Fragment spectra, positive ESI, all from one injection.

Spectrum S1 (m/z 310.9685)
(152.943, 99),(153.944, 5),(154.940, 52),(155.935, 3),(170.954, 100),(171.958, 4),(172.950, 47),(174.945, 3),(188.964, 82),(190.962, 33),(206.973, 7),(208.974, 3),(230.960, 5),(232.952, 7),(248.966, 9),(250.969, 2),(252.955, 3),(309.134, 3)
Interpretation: Likely inorganic or metal-containing ion. Estimated probability 0.80. RT 0.4 min.

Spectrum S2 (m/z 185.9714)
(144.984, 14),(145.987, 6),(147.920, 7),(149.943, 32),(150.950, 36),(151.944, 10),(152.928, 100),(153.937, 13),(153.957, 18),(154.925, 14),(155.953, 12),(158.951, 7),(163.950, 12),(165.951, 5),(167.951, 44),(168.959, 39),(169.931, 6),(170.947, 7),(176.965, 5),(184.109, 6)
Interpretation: Likely inorganic or metal-containing ion. Estimated probability 0.80. RT 0.6 min.

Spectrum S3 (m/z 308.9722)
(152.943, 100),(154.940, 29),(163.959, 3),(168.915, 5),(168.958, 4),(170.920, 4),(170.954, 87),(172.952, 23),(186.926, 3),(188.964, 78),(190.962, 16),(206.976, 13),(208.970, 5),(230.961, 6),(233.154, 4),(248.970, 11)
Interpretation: Likely inorganic or metal-containing ion. Estimated probability 0.80. RT 0.7 min.

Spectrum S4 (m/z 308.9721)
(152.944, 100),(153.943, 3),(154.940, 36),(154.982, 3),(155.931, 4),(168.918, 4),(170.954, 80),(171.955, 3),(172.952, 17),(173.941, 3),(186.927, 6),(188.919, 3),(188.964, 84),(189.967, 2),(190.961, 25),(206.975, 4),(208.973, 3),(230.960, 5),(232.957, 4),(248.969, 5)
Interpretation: Likely inorganic or metal-containing ion. Estimated probability 0.80. RT 1.2 min.

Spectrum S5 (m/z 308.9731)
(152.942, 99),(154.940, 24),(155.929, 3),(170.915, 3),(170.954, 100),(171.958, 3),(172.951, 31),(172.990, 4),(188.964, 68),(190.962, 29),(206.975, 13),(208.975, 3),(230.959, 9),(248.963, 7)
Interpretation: Likely inorganic or metal-containing ion. Estimated probability 0.80. RT 2.3 min.

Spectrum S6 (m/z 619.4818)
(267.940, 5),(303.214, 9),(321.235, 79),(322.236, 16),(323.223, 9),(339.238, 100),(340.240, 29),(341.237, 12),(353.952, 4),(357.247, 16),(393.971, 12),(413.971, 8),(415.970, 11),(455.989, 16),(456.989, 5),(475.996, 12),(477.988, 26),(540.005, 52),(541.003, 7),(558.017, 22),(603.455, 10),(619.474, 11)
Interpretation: The ion is C33H68N2O6P+. This scan alone may not settle the call. RT 2.8 min.

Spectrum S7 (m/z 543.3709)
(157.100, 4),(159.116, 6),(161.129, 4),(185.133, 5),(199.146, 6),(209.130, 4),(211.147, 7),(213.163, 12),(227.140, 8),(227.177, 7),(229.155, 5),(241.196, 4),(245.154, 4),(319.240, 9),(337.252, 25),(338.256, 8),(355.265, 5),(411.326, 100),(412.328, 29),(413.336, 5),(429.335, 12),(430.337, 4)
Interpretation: Precursor loses C5H8O4 to 411.326. Low-mass fragments fit 159.116 C12H15+. RT 3.1 min.

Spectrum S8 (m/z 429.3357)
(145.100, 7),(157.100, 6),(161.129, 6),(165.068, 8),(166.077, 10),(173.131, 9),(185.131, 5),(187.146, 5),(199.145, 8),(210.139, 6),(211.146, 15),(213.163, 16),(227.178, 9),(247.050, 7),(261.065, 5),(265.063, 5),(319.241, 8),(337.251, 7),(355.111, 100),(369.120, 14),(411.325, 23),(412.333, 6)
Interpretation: Precursor loses H2O to 411.325. The ion is C28H45O3+. This scan alone may not settle the call. Much of the strong signal is not assigned to this ion. RT 3.1 min.

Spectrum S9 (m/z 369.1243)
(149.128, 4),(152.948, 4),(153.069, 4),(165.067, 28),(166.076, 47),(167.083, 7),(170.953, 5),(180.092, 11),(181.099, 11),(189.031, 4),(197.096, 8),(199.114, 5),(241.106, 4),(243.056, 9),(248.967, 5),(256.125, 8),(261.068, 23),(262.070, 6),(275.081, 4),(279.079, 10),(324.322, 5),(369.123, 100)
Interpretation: Peaks explained: 279.079 C21H11O+, 197.096 C14H13O+, 189.031 C7H10O4P+, 165.067 C6H14O3P+. The ion is C21H22O4P+. RT 3.6 min.

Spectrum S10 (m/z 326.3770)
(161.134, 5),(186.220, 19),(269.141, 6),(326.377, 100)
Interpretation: The ion is C22H48N+. This scan alone may not settle the call. RT 3.9 min.

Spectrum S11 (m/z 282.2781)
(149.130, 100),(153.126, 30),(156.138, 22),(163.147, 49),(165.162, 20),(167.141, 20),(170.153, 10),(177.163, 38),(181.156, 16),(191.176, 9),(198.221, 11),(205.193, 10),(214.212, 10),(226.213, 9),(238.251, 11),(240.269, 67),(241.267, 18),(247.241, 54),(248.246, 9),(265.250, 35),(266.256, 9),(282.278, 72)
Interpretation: Precursor loses NH3 to 265.250, H2O + NH3 to 247.241. Best ion formula, uncertain: C18H36NO+. This scan alone may not settle the call. RT 4.3 min.

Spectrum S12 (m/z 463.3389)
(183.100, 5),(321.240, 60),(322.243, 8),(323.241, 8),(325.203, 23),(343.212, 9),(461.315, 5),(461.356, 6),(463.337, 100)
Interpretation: Best ion formula, uncertain: C26H48NaO5+. This scan alone may not settle the call. Estimated probability 0.78. RT 4.5 min.

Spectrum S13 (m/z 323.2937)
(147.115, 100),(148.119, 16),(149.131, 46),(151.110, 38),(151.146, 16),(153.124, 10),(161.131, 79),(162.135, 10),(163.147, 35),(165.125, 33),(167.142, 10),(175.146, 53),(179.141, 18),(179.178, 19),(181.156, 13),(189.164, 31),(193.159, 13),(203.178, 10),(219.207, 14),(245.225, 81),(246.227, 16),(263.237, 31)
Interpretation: Best ion formula, uncertain: C21H39O2+. Possibly formed in the source. Much of the strong signal is not assigned to this ion. RT 4.6 min.

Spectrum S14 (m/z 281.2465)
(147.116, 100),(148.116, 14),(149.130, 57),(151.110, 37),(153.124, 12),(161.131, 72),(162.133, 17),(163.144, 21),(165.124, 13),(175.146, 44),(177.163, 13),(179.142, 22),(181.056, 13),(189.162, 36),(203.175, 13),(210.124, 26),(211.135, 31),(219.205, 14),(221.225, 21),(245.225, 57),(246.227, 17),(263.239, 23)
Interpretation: Precursor loses 2 H2O to 245.225, C2H4O2 to 221.225. Best ion formula, uncertain: C18H33O2+. Possibly formed in the source. Much of the strong signal is not assigned to this ion. RT 4.6 min.

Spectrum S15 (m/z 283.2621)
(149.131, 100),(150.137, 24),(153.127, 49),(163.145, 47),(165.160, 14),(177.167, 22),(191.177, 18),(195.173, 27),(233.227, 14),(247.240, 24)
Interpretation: Precursor loses 2 H2O to 247.240. The ion is C18H35O2+. This scan alone may not settle the call. Much of the strong signal is not assigned to this ion. RT 4.8 min.

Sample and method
Instrument: maXis
Run details: material: synthetic acyl ester mixture with fatty acid C20:0; method: LC-MS/MS, maXis Q-ToF, positive mode; run type: standard
Project: Synthetic mixtures of acyl esters
Keywords: acyl esters, lipid
Accession: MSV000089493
